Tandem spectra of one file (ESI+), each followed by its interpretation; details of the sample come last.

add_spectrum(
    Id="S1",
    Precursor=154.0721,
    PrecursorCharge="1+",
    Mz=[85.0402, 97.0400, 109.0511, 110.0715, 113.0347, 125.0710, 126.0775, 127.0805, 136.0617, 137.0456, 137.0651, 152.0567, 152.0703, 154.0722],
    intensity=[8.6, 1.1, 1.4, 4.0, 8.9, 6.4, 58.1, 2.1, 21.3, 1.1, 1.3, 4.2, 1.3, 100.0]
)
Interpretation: Neutral losses: H2O to 136.0617, CO to 126.0775. [M+H]+ of C5H7N5O; best candidate, uncertain: Nc1ncnc(N)c1NC=O. Retention 6.0 min. Energy setting: 30.
Structure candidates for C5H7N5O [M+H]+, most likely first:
- Nc1ncnc(N)c1NC=O: 0.65
- other: 0.35

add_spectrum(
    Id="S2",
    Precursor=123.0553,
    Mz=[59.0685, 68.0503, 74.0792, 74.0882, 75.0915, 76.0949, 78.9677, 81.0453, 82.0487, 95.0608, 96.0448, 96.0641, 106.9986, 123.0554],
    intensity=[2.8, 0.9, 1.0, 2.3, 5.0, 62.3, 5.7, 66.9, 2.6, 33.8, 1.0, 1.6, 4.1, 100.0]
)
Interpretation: Neutral losses: CO to 95.0608, C2H2O to 81.0453. [M+H]+ of C6H6N2O; best candidate, uncertain: 2-Acetylpyrazine, CC(=O)c1cnccn1. Retention 6.1 min. Energy setting: 30.
Structure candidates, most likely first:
- 2-Acetylpyrazine, CC(=O)c1cnccn1 as [M+H]+: 0.52
- imidazole propionate, O=C(O)CCc1c[nH]cn1 as [M+H-H2O]+: 0.05
- other: 0.43

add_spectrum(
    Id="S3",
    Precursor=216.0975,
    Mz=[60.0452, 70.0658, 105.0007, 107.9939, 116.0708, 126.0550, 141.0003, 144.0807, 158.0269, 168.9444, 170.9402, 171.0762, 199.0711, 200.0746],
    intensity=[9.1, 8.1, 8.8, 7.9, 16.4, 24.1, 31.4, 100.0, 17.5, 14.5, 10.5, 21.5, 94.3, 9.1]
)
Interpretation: Neutral losses: NH3 to 199.0711, CH3NO to 171.0762. Ion formula probably C8H14N3O4+. This scan alone may not settle the call. Some main peaks are unassigned, so the spectrum may be mixed. Retention 6.1 min. Energy setting: 30.

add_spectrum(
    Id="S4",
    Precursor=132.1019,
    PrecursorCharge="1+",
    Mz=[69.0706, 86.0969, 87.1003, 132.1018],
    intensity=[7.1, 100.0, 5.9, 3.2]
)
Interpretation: Neutral losses: CH2O2 to 86.0969. Likely Isoleucine, CCC(C)C(N)C(=O)O or a close isomer (C6H13NO2, [M+H]+). Retention 6.1 min. Energy setting: 30.
Structure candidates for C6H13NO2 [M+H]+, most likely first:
- Isoleucine, CCC(C)C(N)C(=O)O: 0.71
- other: 0.29

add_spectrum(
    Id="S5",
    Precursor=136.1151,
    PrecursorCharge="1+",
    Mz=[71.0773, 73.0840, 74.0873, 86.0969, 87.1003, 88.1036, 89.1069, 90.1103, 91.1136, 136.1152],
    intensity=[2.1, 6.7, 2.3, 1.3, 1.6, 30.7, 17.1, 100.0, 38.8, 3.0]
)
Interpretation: Neutral losses: CH2O2 to 90.1103. No confident formula. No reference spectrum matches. Retention 6.1 min. Energy setting: 30.

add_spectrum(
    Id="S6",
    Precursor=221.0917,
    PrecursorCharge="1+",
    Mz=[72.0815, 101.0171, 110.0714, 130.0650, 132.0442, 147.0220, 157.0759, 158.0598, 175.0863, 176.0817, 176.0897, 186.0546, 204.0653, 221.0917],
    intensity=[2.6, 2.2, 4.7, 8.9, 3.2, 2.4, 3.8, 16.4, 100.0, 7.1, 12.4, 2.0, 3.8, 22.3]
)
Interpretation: Neutral losses: CH2O2 to 175.0863. [M+H]+ of C11H12N2O3; best candidate, uncertain: Oxindolylalanine, NC(CC1C(=O)Nc2ccccc21)C(=O)O. Retention 6.1 min. Energy setting: 30.
Structure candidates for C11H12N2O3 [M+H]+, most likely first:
- Oxindolylalanine, NC(CC1C(=O)Nc2ccccc21)C(=O)O: 0.62
- O=C(O)C1CC2c3ccccc3NOC2N1: 0.04
- 2-(3-amino-2-oxo-3,4-dihydro-1H-quinolin-4-yl)acetic acid, NC1C(=O)Nc2ccccc2C1CC(=O)O: 0.04
- O=C(O)C1CC2(O)c3ccccc3NC2N1: 0.03
- other: 0.27

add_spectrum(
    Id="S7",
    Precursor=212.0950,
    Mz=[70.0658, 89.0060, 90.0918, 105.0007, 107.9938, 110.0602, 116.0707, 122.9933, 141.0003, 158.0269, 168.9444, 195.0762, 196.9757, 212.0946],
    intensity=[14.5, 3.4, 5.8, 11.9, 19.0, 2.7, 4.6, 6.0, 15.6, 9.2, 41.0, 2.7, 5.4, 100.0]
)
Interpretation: Ion formula probably C7H18NO4S+. The call may need more than this one scan. Retention 6.1 min. Energy setting: 30.

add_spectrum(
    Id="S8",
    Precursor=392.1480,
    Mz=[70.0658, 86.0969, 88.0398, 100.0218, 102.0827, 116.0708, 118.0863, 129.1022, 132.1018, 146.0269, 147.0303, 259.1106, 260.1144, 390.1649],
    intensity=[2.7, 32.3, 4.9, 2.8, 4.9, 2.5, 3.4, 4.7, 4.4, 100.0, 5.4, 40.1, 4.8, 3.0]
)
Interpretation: Ion formula probably C15H26N3O7S+. Retention 6.1 min. Energy setting: 30.

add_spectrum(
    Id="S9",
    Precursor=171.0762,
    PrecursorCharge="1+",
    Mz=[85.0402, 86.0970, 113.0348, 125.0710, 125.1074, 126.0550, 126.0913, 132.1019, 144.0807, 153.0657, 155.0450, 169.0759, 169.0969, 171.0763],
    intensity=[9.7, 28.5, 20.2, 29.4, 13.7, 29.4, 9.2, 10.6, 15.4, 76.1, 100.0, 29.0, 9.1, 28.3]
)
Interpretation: Neutral losses: H2O to 153.0657. Ion formula probably C7H11N2O3+. The spectrum may be mixed. Retention 6.1 min. Energy setting: 30.

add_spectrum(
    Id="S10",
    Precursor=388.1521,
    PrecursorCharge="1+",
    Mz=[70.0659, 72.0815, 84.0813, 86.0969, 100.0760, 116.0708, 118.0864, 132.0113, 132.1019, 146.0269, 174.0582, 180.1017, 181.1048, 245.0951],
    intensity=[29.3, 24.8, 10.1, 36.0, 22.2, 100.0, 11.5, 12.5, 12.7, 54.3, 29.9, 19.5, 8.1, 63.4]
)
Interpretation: Fragments with one fitting formula: 116.0708 C5H10NO2+, 86.0969 C5H12N+, 70.0659 C4H8N+. No confident formula. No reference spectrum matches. Retention 6.1 min. Energy setting: 30.

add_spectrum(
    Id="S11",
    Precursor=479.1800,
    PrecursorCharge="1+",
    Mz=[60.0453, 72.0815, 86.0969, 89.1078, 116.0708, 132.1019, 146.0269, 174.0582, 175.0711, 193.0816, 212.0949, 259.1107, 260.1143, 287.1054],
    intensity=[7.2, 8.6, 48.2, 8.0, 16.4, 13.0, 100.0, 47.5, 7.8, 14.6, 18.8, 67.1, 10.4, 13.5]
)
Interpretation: Fragments with one fitting formula: 132.1019 C6H14NO2+, 116.0708 C5H10NO2+, 86.0969 C5H12N+. No confident formula. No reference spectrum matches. Retention 6.2 min. Energy setting: 30.

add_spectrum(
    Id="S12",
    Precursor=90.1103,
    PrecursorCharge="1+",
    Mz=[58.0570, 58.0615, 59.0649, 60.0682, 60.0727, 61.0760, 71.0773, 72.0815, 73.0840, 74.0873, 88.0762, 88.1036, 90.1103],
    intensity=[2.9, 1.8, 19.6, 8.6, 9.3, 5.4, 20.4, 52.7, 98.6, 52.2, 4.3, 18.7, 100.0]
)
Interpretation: Neutral losses: NH3 to 73.0840. Ion formula C4H13N2+; adduct and structure open. The selected precursor is its M+1 isotope peak. Retention 6.2 min. Energy setting: 30.

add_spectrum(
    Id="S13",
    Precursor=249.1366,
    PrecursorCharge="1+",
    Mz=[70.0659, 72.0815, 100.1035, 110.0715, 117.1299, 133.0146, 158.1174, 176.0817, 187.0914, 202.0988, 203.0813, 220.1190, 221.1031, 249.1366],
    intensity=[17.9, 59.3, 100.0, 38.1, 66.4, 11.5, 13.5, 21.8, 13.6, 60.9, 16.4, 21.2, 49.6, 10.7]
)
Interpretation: Fragments with one fitting formula: 158.1174 C8H16NO2+, 110.0715 C5H8N3+, 72.0815 C4H10N+. No confident formula. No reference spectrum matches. Retention 6.2 min. Energy setting: 30.

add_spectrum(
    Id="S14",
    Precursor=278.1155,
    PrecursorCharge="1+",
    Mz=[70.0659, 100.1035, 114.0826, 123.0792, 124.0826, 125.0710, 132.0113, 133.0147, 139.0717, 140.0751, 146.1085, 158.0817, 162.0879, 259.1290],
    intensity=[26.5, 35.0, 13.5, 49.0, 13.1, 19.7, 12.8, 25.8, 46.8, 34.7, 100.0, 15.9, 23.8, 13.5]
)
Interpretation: Fragments with one fitting formula: 158.0817 C7H12NO3+, 125.0710 C6H9N2O+, 70.0659 C4H8N+. No confident formula. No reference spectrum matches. Retention 6.2 min. Energy setting: 30.

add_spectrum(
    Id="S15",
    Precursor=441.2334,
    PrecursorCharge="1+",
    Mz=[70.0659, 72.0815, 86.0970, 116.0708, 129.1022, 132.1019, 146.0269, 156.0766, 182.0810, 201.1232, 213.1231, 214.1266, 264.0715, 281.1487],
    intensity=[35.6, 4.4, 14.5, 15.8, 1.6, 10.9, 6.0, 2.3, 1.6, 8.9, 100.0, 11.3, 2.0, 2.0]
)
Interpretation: C20H33N4O7+; most likely C20H32N4O7 as [M+H]+. No structure assigned. Retention 6.2 min. Energy setting: 30.
Structure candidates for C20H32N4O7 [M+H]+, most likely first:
- CCC(C)C(NC(=O)C(N)CC(=O)O)C(=O)N1CCCC1C(=O)N1CCCC1C(=O)O (in silico): 0.04
- CC(C)CC(N)C(=O)NC(CC(=O)O)C(=O)N1CCCC1C(=O)N1CCCC1C(=O)O (in silico): 0.03
- CC(C)CC(NC(=O)C(N)CC(=O)O)C(=O)N1CCCC1C(=O)N1CCCC1C(=O)O (in silico): 0.03
- other: 0.90

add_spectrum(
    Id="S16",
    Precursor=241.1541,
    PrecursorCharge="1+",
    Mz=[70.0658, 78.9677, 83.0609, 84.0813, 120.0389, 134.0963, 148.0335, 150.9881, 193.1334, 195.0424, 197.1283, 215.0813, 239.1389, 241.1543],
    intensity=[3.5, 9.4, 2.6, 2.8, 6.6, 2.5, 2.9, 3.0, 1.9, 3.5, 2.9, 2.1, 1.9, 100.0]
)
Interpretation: Ion formula probably C12H21N2O3+. The call may need more than this one scan. Retention 6.2 min. Energy setting: 30.

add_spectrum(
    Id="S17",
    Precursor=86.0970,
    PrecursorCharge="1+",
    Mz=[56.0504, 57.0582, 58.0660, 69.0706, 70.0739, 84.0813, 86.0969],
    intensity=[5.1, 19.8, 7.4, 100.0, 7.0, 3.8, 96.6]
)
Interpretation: Neutral losses: NH3 to 69.0706. Fragments with one fitting formula: 69.0706 C5H9+. No confident formula. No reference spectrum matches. Retention 6.2 min. Energy setting: 30.

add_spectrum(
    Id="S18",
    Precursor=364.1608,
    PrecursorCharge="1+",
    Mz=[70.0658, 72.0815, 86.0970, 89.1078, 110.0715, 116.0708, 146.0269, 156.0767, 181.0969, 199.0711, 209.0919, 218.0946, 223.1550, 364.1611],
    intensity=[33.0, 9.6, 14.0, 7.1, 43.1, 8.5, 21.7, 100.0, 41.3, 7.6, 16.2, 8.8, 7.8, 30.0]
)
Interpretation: Ion formula probably C16H22N5O5+. Another ion of the same compound would help confirm this. Retention 6.2 min. Energy setting: 30.

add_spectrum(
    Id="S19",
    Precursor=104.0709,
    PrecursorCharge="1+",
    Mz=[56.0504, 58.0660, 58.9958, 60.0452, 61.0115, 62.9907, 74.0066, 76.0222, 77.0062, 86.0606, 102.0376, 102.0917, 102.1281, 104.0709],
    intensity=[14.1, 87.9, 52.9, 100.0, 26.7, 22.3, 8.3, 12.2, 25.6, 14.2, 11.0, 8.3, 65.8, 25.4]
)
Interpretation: Neutral losses: H2O to 86.0606, CH2O2 to 58.0660. Ion formula C4H10NO2+; adduct and structure open. Retention 6.2 min. Energy setting: 30.

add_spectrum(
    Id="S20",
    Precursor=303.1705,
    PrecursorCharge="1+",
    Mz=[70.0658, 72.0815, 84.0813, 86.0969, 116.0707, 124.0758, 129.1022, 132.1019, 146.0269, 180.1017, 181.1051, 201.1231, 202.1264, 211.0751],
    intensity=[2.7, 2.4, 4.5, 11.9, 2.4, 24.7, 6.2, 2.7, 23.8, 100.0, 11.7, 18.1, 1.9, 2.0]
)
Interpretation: Ion formula probably C17H23N2O3+. Retention 6.2 min. Energy setting: 30.

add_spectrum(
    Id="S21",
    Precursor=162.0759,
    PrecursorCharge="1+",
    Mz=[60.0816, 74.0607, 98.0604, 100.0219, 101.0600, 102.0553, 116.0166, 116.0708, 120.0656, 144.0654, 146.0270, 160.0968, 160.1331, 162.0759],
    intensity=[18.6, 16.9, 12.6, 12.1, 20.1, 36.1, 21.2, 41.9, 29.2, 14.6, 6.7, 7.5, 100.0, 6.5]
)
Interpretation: Neutral losses: H2O to 144.0654, C2H2O to 120.0656, CH2O2 to 116.0708, C2H4O2 to 102.0553. C6H12NO4+; most likely C6H11NO4 as [M+H]+. No structure assigned. Retention 6.2 min. Energy setting: 30.

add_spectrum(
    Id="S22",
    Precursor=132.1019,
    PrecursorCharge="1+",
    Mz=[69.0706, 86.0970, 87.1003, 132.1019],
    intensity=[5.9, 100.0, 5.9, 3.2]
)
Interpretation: Neutral losses: CH2O2 to 86.0970. Likely Isoleucine, CCC(C)C(N)C(=O)O or a close isomer (C6H13NO2, [M+H]+). Class: Carboxylic acids and derivatives. Retention 6.3 min. Energy setting: 30.
Structure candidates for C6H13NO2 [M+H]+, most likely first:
- Isoleucine, CCC(C)C(N)C(=O)O: 0.71
- other: 0.29

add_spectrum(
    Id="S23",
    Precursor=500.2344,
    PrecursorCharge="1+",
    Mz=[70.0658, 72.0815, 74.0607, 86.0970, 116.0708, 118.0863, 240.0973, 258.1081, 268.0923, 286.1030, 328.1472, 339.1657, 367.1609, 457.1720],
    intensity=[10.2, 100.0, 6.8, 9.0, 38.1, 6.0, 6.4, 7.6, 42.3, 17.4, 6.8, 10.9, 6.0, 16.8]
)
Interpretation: Ion formula probably C21H34N5O9+. Retention 6.3 min. Energy setting: 30.

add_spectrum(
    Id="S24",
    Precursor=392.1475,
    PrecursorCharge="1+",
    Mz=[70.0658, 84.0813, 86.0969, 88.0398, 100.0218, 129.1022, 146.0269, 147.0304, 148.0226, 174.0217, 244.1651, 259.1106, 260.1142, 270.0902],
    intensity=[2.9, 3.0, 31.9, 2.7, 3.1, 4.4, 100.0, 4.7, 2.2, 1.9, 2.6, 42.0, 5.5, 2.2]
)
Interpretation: Ion formula probably C15H26N3O7S+. Retention 6.3 min. Energy setting: 30.

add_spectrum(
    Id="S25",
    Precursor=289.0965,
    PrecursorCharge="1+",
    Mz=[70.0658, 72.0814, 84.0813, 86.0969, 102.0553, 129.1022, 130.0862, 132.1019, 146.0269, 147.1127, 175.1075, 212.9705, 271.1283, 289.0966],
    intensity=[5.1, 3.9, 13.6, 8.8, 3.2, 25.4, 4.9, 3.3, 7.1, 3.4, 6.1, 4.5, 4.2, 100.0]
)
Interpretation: Fragments with one fitting formula: 129.1022 C6H13N2O+, 86.0969 C5H12N+, 84.0813 C5H10N+. Candidate ion formulas, none certain: C18H13N2O2+ 0.44; C10H17N4O4S+ 0.17. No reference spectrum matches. Retention 6.3 min. Energy setting: 30.

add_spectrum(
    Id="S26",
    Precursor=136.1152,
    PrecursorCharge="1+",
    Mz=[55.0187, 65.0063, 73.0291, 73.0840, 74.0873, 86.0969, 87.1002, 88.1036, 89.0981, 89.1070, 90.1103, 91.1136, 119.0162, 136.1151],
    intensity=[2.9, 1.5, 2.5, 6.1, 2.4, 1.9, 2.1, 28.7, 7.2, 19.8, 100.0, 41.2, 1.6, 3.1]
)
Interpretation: Neutral losses: CH2O2 to 90.1103. No confident formula. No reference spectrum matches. Retention 6.3 min. Energy setting: 30.

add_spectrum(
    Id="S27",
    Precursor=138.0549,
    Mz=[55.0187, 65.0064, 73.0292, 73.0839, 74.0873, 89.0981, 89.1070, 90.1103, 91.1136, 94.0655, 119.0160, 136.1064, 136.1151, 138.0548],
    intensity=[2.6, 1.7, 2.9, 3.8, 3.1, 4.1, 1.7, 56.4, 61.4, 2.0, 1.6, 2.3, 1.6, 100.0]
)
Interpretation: Ion formula probably C7H8NO2+. Some main peaks are unassigned, so the spectrum may be mixed. Retention 6.3 min. Energy setting: 30.

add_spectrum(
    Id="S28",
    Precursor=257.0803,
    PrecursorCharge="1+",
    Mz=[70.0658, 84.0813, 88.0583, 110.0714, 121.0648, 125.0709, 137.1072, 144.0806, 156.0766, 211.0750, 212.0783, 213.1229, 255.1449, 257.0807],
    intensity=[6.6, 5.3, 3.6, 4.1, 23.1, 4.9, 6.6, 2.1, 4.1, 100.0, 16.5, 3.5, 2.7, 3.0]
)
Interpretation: Neutral losses: CH2O2 to 211.0750. Fragments with one fitting formula: 137.1072 C8H13N2+, 121.0648 C8H9O+, 70.0658 C4H8N+. No confident formula. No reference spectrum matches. Retention 6.3 min. Energy setting: 30.

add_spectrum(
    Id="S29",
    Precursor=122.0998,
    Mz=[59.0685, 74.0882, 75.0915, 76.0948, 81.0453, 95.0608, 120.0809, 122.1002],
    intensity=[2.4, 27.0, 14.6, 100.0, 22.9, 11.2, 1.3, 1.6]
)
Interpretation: Neutral losses: CH2O2 to 76.0948. No confident formula. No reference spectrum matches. Retention 6.3 min. Energy setting: 30.

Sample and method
Organism: Mus musculus gut microbiota
Mass spectrometer: Thermo Q Exactive Orbitrap
Material: culture medium of fecal microbiota
Dose: 4 g/L
Time: 24 h
Method: HILIC positive mode
Treatment: 13C-inulin
Run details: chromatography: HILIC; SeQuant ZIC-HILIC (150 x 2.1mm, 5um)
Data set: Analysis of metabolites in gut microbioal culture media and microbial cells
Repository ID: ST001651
